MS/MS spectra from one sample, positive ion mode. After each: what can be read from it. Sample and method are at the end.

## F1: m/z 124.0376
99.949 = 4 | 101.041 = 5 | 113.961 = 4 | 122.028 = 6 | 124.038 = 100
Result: Best ion formula, uncertain: C6H6NO2+. A better scan would help confirm this. tR 4.1 min.

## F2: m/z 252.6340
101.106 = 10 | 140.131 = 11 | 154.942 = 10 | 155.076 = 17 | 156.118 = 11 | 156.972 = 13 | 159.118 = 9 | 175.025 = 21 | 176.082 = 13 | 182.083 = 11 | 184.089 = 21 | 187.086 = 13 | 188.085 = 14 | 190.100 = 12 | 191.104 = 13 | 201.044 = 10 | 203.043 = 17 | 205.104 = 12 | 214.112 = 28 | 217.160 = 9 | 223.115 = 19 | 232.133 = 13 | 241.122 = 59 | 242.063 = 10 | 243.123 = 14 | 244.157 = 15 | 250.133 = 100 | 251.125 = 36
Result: No confident formula. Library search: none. tR 4.3 min.

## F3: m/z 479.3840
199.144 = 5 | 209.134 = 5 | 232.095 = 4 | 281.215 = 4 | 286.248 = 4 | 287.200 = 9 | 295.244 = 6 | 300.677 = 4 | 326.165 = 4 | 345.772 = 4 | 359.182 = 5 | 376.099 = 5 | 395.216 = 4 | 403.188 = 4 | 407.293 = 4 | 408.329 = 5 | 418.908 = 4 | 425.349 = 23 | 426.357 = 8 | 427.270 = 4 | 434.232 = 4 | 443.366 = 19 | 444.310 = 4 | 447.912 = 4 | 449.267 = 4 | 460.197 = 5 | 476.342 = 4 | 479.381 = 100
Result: Tentatively Putrescine-CA, CC(CCC(=O)NCCCCN)C1CCC2C3C(O)CC4CC(O)CCC4(C)C3CC(O)C12C or a related isomer (C28H50N2O4, [M+H]+). tR 4.4 min.

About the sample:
Species: Mus musculus
Instrument: maXis
Study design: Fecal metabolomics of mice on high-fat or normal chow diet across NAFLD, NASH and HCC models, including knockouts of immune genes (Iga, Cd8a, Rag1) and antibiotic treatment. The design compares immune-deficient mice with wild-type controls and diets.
This injection: strain: C57Bl/6; method: reverse phase C18, ESI positive, maXis Impact HD; material: feces; health: NASH,lean, adenomas; treatment: normal chow diet; antibiotics: none; time: 11 months; genotype: wild type; extract: ethanol-water (9:1)
Title: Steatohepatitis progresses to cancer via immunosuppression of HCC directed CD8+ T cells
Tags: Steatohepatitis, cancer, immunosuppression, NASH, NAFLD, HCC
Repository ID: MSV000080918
